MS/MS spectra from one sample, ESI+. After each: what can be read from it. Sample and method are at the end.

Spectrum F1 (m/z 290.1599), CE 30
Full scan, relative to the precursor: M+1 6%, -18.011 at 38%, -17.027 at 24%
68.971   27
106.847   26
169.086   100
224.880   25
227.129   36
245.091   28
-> The ion is C13H24NO6+. A better scan would help confirm this. Observed at 988 s.

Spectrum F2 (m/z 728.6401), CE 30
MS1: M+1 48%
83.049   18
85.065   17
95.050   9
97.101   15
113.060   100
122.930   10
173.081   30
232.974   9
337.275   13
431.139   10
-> Ion C43H86NO7+, likely [M+NH4]+ of C43H82O7; structure open. Confidence 0.72. Observed at 988 s.
Annotated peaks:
83.049: C5H7O+
85.065: C5H9O+
95.050: C6H7O+
97.101: C7H13+
113.060: C6H9O2+
173.081: C8H13O4+
337.275: C24H35N+•

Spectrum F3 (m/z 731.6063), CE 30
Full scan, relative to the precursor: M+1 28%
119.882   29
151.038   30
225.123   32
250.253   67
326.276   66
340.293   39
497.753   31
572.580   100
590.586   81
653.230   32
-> Best ion formula, uncertain: C41H84N2O6P+. Observed at 986 s.

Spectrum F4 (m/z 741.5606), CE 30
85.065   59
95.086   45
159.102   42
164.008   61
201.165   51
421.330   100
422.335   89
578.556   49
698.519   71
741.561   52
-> Probably PE O-35:1, C40H80NO7P, as [M+Na]+. The selected precursor is its M+1 isotope peak. Confidence 0.73. The spectrum may be mixed. Observed at 986 s.

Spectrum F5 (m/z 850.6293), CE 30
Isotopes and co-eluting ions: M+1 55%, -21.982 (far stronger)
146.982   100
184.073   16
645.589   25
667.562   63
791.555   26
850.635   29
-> Best ion formula, uncertain: C47H90NNaO8P+. Observed at 987 s.
Annotated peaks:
146.982: C2H5NaO4P+
791.555: C44H81NaO8P+
850.635: C47H90NNaO8P+ (precursor)

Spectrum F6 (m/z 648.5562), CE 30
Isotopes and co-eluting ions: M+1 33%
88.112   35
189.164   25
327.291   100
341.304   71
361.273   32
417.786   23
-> Best ion formula, uncertain: C40H74NO5+. Confidence 0.89. Observed at 987 s.
Annotated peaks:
189.164: C14H21+
327.291: C23H37N+•
341.304: C21H41O3+
361.273: C23H37O3+

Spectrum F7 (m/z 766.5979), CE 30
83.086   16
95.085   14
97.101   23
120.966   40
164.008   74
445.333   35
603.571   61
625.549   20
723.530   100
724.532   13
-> Small ions: 97.101 C7H13+, 95.085 C7H11+, 83.086 C6H11+. The spectrum may be mixed. Observed at 987 s.

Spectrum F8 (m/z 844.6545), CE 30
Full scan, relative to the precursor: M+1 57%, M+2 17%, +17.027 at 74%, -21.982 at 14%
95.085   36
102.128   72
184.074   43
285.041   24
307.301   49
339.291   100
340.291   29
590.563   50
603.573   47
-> Small ions: 102.128 C6H16N+, 95.085 C7H11+. Observed at 987 s.

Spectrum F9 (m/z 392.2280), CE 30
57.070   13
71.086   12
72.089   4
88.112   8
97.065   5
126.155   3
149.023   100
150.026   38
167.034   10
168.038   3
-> Best ion formula, uncertain: C18H34NO8+. This spectrum alone may not be enough to confirm it. Confidence 0.72. The spectrum may be mixed. Observed at 987 s.
Annotated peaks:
57.070: C4H9+
71.086: C5H11+
97.065: C6H9O+
149.023: C8H5O3+
167.034: C8H7O4+

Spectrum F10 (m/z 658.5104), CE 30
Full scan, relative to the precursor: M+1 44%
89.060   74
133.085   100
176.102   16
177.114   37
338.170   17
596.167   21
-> The ion is C33H72NO11+. A better scan would help confirm this. Confidence 0.96. Observed at 986 s.
Annotated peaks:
89.060: C4H9O2+
133.085: C6H13O3+
177.114: C11H15NO+•

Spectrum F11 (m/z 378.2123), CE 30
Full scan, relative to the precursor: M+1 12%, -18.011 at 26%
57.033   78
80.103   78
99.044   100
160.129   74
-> The ion is C17H32NO8+. A better scan would help confirm this. Confidence 0.91. Observed at 987 s.
Annotated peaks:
57.033: C3H5O+
99.044: C5H7O2+

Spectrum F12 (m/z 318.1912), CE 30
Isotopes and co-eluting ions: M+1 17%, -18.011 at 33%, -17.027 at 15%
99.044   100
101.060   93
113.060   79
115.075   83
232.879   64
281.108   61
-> Best ion formula, uncertain: C15H28NO6+. A better scan would help confirm this. Confidence 0.89. Observed at 988 s.
Annotated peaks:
99.044: C5H7O2+
101.060: C5H9O2+
113.060: C6H9O2+
115.075: C6H11O2+

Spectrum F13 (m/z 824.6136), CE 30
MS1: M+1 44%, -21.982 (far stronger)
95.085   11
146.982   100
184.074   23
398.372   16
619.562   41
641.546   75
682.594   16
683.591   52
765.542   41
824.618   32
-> Best ion formula, uncertain: C45H88NNaO8P+. A better scan would help confirm this. Confidence 0.80. Observed at 988 s.
Annotated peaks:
95.085: C7H11+
146.982: C2H5NaO4P+
184.074: C12H10NO+
619.562: C38H76NaO4+
641.546: C40H74NaO4+
824.618: C45H88NNaO8P+ (precursor)

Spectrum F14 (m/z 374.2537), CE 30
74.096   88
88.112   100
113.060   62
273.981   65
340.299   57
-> Best ion formula, uncertain: C19H36NO6+. Confidence 0.89. The spectrum may be mixed. Observed at 988 s.
Annotated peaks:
74.096: C4H12N+
88.112: C5H14N+
113.060: C6H9O2+

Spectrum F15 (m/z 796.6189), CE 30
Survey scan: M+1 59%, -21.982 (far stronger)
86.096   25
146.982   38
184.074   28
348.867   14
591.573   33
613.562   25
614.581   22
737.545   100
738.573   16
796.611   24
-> Best ion formula, uncertain: C44H88NNaO7P+. Confidence 0.80. Observed at 989 s.
Annotated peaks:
86.096: C5H12N+
146.982: C2H5NaO4P+
591.573: C42H73N+•
737.545: C41H79NaO7P+
796.611: C44H88NNaO7P+ (precursor)

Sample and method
Species: Caenorhabditis elegans
Acquired on: Thermo Orbitrap ID-X Tribrid
Study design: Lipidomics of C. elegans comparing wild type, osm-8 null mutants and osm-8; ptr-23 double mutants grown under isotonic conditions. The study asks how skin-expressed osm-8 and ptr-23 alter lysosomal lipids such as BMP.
Run details: method: positive mode lipidomics, C18; medium: NGM plates with OP50, 51 mM NaCl; time: day 1 adult; genotype: wild type; material: whole worms (day 1 adults)
Title: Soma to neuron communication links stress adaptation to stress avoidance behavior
